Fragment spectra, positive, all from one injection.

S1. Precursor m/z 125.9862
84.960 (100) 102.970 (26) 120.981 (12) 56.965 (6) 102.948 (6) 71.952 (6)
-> Probably not a sample metabolite as such: calcium adduct ion, CaC3H4NO2+. Observed at 110 s.

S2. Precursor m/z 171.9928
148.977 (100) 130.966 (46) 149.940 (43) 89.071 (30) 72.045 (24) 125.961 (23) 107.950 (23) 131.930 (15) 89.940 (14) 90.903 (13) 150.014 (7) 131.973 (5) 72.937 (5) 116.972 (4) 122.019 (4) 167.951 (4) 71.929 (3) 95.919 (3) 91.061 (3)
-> Likely inorganic or metal-containing ion. Observed at 115 s.

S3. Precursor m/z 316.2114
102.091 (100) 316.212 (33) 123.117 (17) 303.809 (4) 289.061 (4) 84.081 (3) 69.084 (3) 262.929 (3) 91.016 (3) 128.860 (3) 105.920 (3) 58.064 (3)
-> Ion C16H30NO5+, likely [M+H]+ of C16H29NO5; structure open. Observed at 122 s.
Structure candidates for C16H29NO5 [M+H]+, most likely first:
COC(=O)CCC(=O)OCCN1C(C)(C)CC(O)CC1(C)C (11%)
CC1(C)CC(OC(=O)CCCC(=O)O)CC(C)(C)N1CCO (in silico) (3%)
COC(=O)CCC(=O)OC1CC(C)(C)N(CCO)C(C)(C)C1 (in silico) (3%)
none of these (83%)
Peaks:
316.212 precursor
123.117 C9H15+
102.091 C5H12NO+

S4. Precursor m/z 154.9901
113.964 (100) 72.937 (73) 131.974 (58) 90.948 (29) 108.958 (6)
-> Likely inorganic or metal-containing ion. Observed at 108 s.

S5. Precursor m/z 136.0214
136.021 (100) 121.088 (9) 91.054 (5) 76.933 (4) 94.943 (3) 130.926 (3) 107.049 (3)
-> Likely inorganic or metal-containing ion. This scan alone may not settle the call. Observed at 123 s.

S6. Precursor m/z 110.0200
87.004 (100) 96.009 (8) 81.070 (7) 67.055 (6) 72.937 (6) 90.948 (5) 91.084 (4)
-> Probably not a sample metabolite as such: magnesium adduct ion, MgC2H4N3O+. This scan alone may not settle the call. Observed at 113 s.

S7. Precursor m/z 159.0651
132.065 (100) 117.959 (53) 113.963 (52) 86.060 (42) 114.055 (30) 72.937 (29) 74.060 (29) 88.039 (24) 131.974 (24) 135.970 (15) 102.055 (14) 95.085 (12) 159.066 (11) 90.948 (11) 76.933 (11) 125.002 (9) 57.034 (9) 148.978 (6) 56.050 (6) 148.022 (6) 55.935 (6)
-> Likely inorganic or metal-containing ion. This scan alone may not settle the call. Observed at 115 s.

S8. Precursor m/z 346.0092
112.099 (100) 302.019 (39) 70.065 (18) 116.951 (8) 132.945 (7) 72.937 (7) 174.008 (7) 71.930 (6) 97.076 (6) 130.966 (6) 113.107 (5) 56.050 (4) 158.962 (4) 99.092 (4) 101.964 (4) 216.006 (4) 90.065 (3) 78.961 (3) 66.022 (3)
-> Precursor loses CO2 to 302.019. Low-mass fragments fit 113.107 C6H13N2+, 97.076 C5H9N2+, 70.065 C4H8N+. Often a marker: 70.065 (proline immonium); isomers are possible. Observed at 124 s.

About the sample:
Organism or sample type: Homo sapiens
Mass spectrometer: Q Exactive
Study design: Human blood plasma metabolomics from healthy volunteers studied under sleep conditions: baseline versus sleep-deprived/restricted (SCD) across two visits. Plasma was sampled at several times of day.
Sample metadata: method: C18 positive mode Q Exactive; extract: methanol-water (4:1); material: blood plasma; time: Visit1; sampling clock time: 5:20; clinical group: sleep deprivation
Dataset: ONR Primary - Human-Plasma
